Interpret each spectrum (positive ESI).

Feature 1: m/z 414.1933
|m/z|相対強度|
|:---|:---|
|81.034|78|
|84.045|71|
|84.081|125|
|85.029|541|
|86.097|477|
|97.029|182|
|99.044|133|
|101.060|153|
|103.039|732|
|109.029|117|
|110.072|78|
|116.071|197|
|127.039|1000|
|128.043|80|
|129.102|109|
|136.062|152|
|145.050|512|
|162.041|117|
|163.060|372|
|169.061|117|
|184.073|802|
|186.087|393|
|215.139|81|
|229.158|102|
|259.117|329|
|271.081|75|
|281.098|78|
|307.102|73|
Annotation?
By mass alone: 162.041 C6H4N5O+, 129.102 C6H13N2O+, 127.039 C6H7O3+, 116.071 C5H10NO2+, 109.029 C6H5O2+, 103.039 C4H7O3+, 101.060 C5H9O2+, 99.044 C5H7O2+, 97.029 C5H5O2+, 86.097 C5H12N+, 85.029 C4H5O2+, 84.081 C5H10N+, 84.045 C4H6NO+, 81.034 C5H5O+. No formula scored well. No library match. Retention time: 103 s.

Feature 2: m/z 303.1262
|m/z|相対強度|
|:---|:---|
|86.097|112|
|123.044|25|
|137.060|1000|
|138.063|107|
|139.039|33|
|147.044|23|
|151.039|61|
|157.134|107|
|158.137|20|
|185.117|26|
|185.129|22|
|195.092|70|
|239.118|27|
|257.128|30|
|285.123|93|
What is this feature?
By mass alone: 86.097 C5H12N+. No formula scored well. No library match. Retention time: 103 s.

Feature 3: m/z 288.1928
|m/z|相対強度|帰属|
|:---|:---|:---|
|84.081|59|C5H10N+|
|85.029|34||
|86.097|193|C5H12N+|
|95.050|39||
|99.044|44|C5H7O2+|
|111.044|80|C6H7O2+|
|113.071|138|C5H9N2O+|
|123.044|1000|C7H7O2+|
|124.047|58||
|127.039|86|C6H7O3+|
|129.102|305|C6H13N2O+|
|132.102|50|C6H14NO2+|
|135.044|135|C8H7O2+|
|139.039|350|C7H7O3+|
|140.107|71|C8H14NO+|
|143.118|130|C7H15N2O+|
|151.039|135|C8H7O3+|
|157.097|50|C7H13N2O2+|
|163.039|260||
|182.154|57|C11H20NO+|
|187.039|46||
|205.049|44||
|225.159|403|C12H21N2O2+ loss of CH5NO2|
|226.164|53||
|227.176|33||
|253.155|82|C13H21N2O3+ loss of H2O + NH3|
|271.165|464|C13H23N2O4+ loss of NH3|
|272.167|76||
Which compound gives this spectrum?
Ion C13H26N3O4+, likely [M+H]+ of C13H25N3O4; structure open. (p = 0.84). Retention time: 102 s.
Structure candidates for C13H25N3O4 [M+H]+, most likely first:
  10% Citrulline-C7:0, CCCCCCC(=O)NC(CCCNC(N)=O)C(=O)O (in silico)
  90% other

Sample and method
Listed for the study as a whole: Homo sapiens, environmental samples
Acquired on: Orbitrap (Q-Exactive)
Preparation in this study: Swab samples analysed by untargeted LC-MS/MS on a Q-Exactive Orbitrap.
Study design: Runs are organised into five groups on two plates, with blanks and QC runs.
Material: swab
